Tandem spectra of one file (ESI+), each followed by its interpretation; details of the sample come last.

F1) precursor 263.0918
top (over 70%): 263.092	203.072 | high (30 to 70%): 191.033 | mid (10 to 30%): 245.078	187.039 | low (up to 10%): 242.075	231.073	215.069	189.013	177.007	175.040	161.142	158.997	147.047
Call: The ion is C14H15O5+. A better scan would help confirm this. Estimated probability 0.97. Eluted at 161 s.
Annotated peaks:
- 175.040 C10H7O3+ (C4H8O2 lost)
- 187.039 C11H7O3+ (C3H8O2 lost)
- 191.033 C10H7O4+ (C4H8O lost)
- 215.069 C13H11O3+ (CH4O2 lost)
- 245.078 C14H13O4+ (H2O lost)
- 263.092 precursor

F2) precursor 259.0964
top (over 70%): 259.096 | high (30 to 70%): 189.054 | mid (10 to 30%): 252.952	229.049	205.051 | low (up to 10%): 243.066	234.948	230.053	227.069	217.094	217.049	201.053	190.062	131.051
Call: Likely formula C15H14O4 ([M+H]+, ion C15H15O4+). Estimated probability 0.74. Eluted at 174 s.
Structure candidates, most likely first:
- Ptaeroxylin, CC1=CCc2c(cc3oc(C)cc(=O)c3c2O)OC1 as [M+H]+ 0.31
- Methoxy rutaretin, COc1c2c(cc3ccc(=O)oc13)CC(C(C)(C)O)O2 as [M+H-H2O]+ 0.04
- C=C(C)C(O)Cc1c(O)c(OC)cc2ccc(=O)oc12 as [M+H-H2O]+ 0.03
- not listed 0.62
Annotated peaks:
- 189.054 C11H9O3+ (C4H6O lost)
- 201.053 C12H9O3+ (C3H6O lost)
- 217.049 C12H9O4+ (C3H6 lost)
- 227.069 C14H11O3+ (CH4O lost)
- 229.049 C13H9O4+ (C2H6 lost)
- 259.096 precursor

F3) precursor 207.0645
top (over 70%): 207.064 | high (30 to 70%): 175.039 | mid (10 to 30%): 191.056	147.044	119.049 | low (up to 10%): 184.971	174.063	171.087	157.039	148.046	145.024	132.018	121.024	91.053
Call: Likely formula C11H10O4 ([M+H]+, ion C11H11O4+). A better scan would help confirm this. Estimated probability 0.82. Eluted at 169 s.
Annotated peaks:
- 91.053 C7H7+
- 119.049 C8H7O+ (C3H4O3 lost)
- 147.044 C9H7O2+ (C2H4O2 lost)
- 175.039 C10H7O3+ (CH4O lost)
- 207.064 precursor

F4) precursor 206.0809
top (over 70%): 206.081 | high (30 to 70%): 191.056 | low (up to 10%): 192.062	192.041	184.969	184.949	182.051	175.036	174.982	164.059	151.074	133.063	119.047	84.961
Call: Tentative composition C11H12NO3+. This spectrum alone may not be enough to confirm it. Estimated probability 0.78. Eluted at 170 s.
Annotated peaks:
- 151.074 C9H11O2+ (C2HNO lost)
- 206.081 precursor

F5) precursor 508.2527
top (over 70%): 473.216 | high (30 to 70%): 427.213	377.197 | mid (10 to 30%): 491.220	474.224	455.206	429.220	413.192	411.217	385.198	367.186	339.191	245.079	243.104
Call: Tentative composition C26H38NO9+. Estimated probability 0.81. Eluted at 181 s.
Annotated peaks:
- 243.104 C8H19O8+
- 245.079 C14H13O4+
- 367.186 C23H27O4+
- 385.198 C23H29O5+
- 411.217 C25H31O5+ (CH7NO4 lost)
- 413.192 C24H29O6+ (C2H9NO3 lost)
- 427.213 C25H31O6+ (CH7NO3 lost)
- 455.206 C26H31O7+ (2 H2O + NH3 lost)
- 473.216 C26H33O8+ (H2O + NH3 lost)

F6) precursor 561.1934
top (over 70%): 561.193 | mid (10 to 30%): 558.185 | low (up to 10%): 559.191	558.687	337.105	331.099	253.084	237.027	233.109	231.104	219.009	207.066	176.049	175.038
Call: Tentative composition C26H34NaO12+. Eluted at 170 s.

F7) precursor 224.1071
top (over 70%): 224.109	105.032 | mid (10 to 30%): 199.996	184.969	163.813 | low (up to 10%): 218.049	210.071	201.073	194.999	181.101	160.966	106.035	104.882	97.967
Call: Ranked ion formulas (unconfirmed): C15H14NO+, score 0.35. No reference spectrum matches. Eluted at 163 s.

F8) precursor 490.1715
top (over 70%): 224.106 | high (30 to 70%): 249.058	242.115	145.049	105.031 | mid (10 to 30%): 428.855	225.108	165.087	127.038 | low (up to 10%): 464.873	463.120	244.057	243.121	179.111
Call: Likely formula C24H27NO10 ([M+H]+, ion C24H28NO10+). A better scan would help confirm this. Estimated probability 0.72. Eluted at 180 s.
Structure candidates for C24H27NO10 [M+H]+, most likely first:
- O=C(O)CC(=O)OCC1OC(OC(CNC(=O)c2ccccc2)c2ccccc2)C(O)C(O)C1O (in silico) 0.14
- not listed 0.86
Annotated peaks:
- 127.038 C6H7O3+
- 145.049 C6H9O4+
- 224.106 C15H14NO+
- 242.115 C15H16NO2+
- 243.121 C12H19O5+
- 249.058 C9H13O8+

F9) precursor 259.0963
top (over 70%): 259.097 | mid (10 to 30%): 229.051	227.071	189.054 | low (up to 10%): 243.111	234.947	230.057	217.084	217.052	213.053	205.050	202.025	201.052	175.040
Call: The ion is C15H15O4+. Eluted at 174 s.

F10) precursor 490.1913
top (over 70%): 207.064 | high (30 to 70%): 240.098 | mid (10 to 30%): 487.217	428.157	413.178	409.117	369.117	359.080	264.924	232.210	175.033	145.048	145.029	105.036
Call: Tentative composition C21H32NO12+. Estimated probability 0.64. Eluted at 169 s.
Structure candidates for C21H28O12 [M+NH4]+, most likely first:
- COc1cc(C=CC(=O)OCC2OC(OC(C)(C)C(=O)O)C(O)C(O)C2O)cc(OC)c1O 0.20
- COC(=O)C1=COC(OC2OC(COC(=O)C3CC3)C(O)C(O)C2O)C2C(CO)=CCC12O 0.05
- not listed 0.75
Annotated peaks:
- 145.029 C9H5O2+
- 145.048 C6H9O4+
- 207.064 C11H11O4+
- 369.117 C17H21O9+
- 413.178 C20H29O9+ (CH3NO3 lost)

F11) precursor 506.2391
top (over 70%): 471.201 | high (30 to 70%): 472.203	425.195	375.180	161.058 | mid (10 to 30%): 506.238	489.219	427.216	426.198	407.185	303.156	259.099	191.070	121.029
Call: Tentative composition C26H36NO9+. Estimated probability 0.58. Eluted at 156 s.
Annotated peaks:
- 121.029 C7H5O2+
- 161.058 C10H9O2+
- 191.070 C11H11O3+
- 303.156 C18H23O4+
- 375.180 C21H27O6+
- 407.185 C25H27O5+ (CH9NO4 lost)
- 425.195 C25H29O6+ (CH7NO3 lost)
- 471.201 C26H31O8+ (H2O + NH3 lost)
- 506.238 precursor

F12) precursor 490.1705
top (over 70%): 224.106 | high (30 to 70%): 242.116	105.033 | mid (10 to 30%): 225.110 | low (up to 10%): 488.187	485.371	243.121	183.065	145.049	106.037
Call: Tentative composition C24H28NO10+. Estimated probability 0.77. Eluted at 177 s.
Annotated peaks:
- 105.033 C7H5O+
- 224.106 C15H14NO+
- 242.116 C15H16NO2+

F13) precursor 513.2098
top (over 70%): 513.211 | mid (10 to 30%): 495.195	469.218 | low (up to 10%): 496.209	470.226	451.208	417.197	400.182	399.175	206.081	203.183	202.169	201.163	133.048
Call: Tentative composition C26H34NaO9+. Estimated probability 0.59. Eluted at 182 s.
Annotated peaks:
- 133.048 C5H9O4+
- 201.163 C15H21+
- 451.208 C25H32NaO6+ (CH2O3 lost)
- 469.218 C25H34NaO7+ (CO2 lost)
- 495.195 C26H32NaO8+ (H2O lost)
- 513.211 precursor

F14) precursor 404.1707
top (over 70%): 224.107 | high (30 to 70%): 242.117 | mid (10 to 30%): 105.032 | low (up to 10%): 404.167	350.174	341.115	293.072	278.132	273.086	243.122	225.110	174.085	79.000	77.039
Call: Tentatively O=C(NCC(OC1OC(CO)C(O)C(O)C1O)c1ccccc1)c1ccccc1 or a related isomer (C21H25NO7, [M+H]+). Estimated probability 0.66. Eluted at 163 s.
Structure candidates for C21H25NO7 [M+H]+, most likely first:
- O=C(NCC(OC1OC(CO)C(O)C(O)C1O)c1ccccc1)c1ccccc1 0.66
- not listed 0.34
Annotated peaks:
- 105.032 C7H5O+
- 224.107 C15H14NO+
- 242.117 C15H16NO2+
- 404.167 precursor

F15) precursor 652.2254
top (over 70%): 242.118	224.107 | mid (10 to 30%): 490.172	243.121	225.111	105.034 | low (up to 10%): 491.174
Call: Tentative composition C30H38NO15+. Estimated probability 0.57. Eluted at 162 s.
Annotated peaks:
- 105.034 C7H5O+
- 224.107 C15H14NO+
- 242.118 C15H16NO2+

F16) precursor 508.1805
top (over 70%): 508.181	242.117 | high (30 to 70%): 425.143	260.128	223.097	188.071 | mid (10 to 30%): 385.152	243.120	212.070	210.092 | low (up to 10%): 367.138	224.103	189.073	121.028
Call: Tentative composition C24H30NO11+. A better scan would help confirm this. Estimated probability 0.77. Eluted at 150 s.
Annotated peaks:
- 121.028 C7H5O2+
- 188.071 C11H10NO2+
- 210.092 C14H12NO+
- 212.070 C13H10NO2+
- 223.097 C12H15O4+
- 242.117 C15H16NO2+
- 260.128 C15H18NO3+
- 367.138 C18H23O8+
- 425.143 C20H25O10+ (C4H5NO lost)
- 508.181 precursor

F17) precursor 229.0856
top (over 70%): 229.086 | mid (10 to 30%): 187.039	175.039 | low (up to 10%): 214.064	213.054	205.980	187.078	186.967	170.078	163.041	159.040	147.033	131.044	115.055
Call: The ion is C14H13O3+. Eluted at 163 s.

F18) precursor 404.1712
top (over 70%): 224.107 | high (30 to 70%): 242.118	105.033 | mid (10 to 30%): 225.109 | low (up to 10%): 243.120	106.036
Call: Tentatively O=C(NCC(OC1OC(CO)C(O)C(O)C1O)c1ccccc1)c1ccccc1 or a related isomer (C21H25NO7, [M+H]+). Estimated probability 0.70. Eluted at 162 s.
Structure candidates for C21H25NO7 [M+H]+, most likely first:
- O=C(NCC(OC1OC(CO)C(O)C(O)C1O)c1ccccc1)c1ccccc1 0.70
- not listed 0.30
Annotated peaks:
- 105.033 C7H5O+
- 224.107 C15H14NO+
- 242.118 C15H16NO2+

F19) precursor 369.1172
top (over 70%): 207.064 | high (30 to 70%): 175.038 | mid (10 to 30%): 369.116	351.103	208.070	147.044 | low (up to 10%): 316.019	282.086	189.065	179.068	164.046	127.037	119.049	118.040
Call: Tentatively Sinapoylhexoside, COc1cc(C=CC(=O)OC2OC(CO)C(O)C(O)C2O)cc(OC)c1O or a related isomer (C17H22O10, [M+H-H2O]+). Estimated probability 0.54. Eluted at 169 s.
Structure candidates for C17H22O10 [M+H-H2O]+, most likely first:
- COc1cc(C=CC(=O)OCC(O)C(O)C(O)C(O)C=O)cc(OC)c1O 0.08
- COc1cc(C=CC(=O)OCC2OC(O)C(O)C(O)C2O)cc(OC)c1O 0.06
- Sinapoylhexoside, COc1cc(C=CC(=O)OC2OC(CO)C(O)C(O)C2O)cc(OC)c1O 0.03
- not listed 0.83
Annotated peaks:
- 119.049 C8H7O+
- 147.044 C9H7O2+
- 175.038 C10H7O3+
- 207.064 C11H11O4+
- 369.116 precursor

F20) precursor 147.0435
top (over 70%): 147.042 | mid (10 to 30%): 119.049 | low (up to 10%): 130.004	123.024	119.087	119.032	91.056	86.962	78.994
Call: Tentative composition C9H7O2+. Eluted at 175 s.

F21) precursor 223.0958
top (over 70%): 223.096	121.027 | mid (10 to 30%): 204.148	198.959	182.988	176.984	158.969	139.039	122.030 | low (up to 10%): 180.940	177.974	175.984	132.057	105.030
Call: Likely formula C12H14O4 ([M+H]+, ion C12H15O4+). Class: Benzene and substituted derivatives. A better scan would help confirm this. Estimated probability 0.83. Eluted at 151 s.
Annotated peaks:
- 121.027 C7H5O2+
- 139.039 C7H7O3+ (C5H8O lost)
- 223.096 precursor

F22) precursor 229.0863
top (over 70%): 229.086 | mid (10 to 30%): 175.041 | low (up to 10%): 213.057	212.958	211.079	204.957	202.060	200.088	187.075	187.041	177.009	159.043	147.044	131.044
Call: The ion is C14H13O3+. Eluted at 163 s.

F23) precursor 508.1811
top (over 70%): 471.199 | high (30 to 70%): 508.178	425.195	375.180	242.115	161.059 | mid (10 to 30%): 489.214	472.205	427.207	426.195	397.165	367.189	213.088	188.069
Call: Tentative composition C24H30NO11+. A better scan would help confirm this. Eluted at 153 s.

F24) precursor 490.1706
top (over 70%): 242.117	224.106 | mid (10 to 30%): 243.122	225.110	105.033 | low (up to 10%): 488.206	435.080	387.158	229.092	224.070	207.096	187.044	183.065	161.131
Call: Tentative composition C24H28NO10+. Estimated probability 0.77. Eluted at 178 s.
Annotated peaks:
- 105.033 C7H5O+
- 183.065 C9H11O4+
- 224.070 C14H10NO2+
- 224.106 C15H14NO+
- 242.117 C15H16NO2+

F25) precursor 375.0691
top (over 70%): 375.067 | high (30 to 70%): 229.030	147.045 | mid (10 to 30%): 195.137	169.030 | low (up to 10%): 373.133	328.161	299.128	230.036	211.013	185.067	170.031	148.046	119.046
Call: Tentative composition C16H16NaO9+. Estimated probability 0.68. Eluted at 174 s.
Structure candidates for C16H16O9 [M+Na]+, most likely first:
- COC(=O)CC(C(=O)O)C(OC(=O)C=Cc1ccc(O)cc1)C(=O)O 0.20
- not listed 0.80
Annotated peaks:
- 119.046 C6H8NaO+
- 147.045 C9H7O2+
- 229.030 C7H10NaO7+
- 375.067 precursor

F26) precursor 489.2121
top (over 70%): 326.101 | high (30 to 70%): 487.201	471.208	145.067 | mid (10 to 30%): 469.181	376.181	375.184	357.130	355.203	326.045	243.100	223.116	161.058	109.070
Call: Tentative composition C26H33O9+. A better scan would help confirm this. Eluted at 156 s.

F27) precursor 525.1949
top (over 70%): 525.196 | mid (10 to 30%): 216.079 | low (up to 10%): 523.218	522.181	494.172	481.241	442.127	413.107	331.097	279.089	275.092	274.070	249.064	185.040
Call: Tentative composition C23H34NaO12+. This ion alone may not settle the call. Eluted at 178 s.

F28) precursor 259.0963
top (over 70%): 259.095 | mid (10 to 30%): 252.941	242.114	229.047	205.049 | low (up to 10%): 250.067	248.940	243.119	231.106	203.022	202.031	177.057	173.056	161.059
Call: Tentative composition C15H15O4+. Eluted at 169 s.

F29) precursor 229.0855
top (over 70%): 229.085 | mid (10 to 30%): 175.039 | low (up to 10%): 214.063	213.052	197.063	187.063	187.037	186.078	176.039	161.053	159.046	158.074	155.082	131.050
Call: Likely formula C14H12O3 ([M+H]+, ion C14H13O3+). Eluted at 165 s.

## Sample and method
Sample origin: Citrus sinensis
Acquired on: maXis 4G
Preparation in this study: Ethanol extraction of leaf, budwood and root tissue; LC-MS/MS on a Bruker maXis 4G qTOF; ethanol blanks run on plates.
Material: Roots
Strain: Valencia scion
Disease rating: 3.5
Setting: orchard grove
Genotype: rootstock Swingle
Extract: ethanol
Dataset: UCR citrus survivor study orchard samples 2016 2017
